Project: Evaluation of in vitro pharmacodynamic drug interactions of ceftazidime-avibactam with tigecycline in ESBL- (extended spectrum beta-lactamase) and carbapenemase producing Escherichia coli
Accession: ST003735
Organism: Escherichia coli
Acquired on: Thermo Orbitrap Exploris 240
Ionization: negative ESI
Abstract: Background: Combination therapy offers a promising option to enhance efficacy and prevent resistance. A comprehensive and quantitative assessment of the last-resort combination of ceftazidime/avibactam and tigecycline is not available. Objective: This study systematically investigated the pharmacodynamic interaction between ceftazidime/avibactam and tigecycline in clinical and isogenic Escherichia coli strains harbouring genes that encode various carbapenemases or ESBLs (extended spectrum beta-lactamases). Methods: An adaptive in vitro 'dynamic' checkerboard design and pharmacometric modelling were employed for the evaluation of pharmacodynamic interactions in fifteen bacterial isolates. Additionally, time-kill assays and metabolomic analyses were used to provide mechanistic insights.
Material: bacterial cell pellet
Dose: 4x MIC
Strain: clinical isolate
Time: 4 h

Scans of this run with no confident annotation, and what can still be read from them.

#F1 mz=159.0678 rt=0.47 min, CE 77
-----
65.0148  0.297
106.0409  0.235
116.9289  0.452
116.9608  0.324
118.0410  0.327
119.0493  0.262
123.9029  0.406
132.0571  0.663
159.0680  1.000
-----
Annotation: Ion C8H7N4-, likely [M-H]- of C8H8N4; structure open. The spectrum may be mixed.
Peak assignments: m/z 65.0148 C3HN2- (C5H6N2 lost); m/z 106.0409 C5H4N3- (C3H3N lost); m/z 118.0410 C6H4N3- (C2H3N lost); m/z 119.0493 C6H5N3-•; m/z 132.0571 C7H6N3- (HCN lost); m/z 159.0680 C8H7N4- precursor

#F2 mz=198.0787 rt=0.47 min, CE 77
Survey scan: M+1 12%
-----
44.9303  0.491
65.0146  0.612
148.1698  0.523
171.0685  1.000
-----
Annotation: Ion C10H8N5-, likely [M-H]- of C10H9N5; structure open.
Peak assignments: m/z 65.0146 C3HN2-; m/z 171.0685 C9H7N4- (HCN lost)

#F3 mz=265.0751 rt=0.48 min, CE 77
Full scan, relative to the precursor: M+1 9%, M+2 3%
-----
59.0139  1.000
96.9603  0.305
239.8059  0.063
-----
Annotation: Ion formula probably C10H17O6S-.
Peak assignments: m/z 59.0139 C2H3O2-; m/z 96.9603 HO4S-

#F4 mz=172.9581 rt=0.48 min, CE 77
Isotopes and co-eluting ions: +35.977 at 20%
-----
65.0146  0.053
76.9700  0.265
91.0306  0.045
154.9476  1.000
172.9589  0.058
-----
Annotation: Ion formula probably C2H5O5S2-. A better scan would help confirm this.
Peak assignments: m/z 76.9700 CHO2S- (CH4O3S lost); m/z 154.9476 C2H3O4S2- (H2O lost); m/z 172.9589 C2H5O5S2- precursor

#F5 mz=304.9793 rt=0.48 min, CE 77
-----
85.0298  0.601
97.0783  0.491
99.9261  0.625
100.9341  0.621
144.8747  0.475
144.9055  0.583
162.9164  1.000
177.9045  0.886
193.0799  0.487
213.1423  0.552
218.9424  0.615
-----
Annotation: Likely inorganic or metal-containing ion.

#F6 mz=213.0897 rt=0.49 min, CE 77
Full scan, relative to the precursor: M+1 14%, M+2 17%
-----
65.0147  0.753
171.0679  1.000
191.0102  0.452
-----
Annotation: Ion C10H9N6-, likely [M-H]- of C10H10N6; structure open.
Peak assignments: m/z 65.0147 C3HN2-; m/z 171.0679 C9H7N4- (CH2N2 lost)
Possible structures for C10H10N6 [M-H]- (probability): Cc1ccc2nc(N)nc-2c2[nH]c(N)nc12 26%; parazoanthoxanthin A, Cc1c2nc(N)nc-2ccc2[nH]c(N)nc12 6%; N#CC1C(N)=NNC12Nc1ccccc1N2 3%; other 65%

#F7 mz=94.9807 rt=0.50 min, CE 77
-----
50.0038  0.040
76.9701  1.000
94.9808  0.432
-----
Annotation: The ion is CH3O3S-. A better scan would help confirm this.
Peak assignments: m/z 76.9701 CHO2S- (H2O lost); m/z 94.9808 CH3O3S- precursor
Possible structures for CH4O3S [M-H]- (probability): Methanesulfonic acid, CS(=O)(=O)O 22%; C=S(=O)(O)O 3%; other 75%

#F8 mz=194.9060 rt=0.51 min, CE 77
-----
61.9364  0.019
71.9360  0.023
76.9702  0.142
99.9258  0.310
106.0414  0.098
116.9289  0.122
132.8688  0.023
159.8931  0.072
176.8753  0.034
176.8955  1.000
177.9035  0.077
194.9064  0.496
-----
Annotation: Likely inorganic or metal-containing ion.
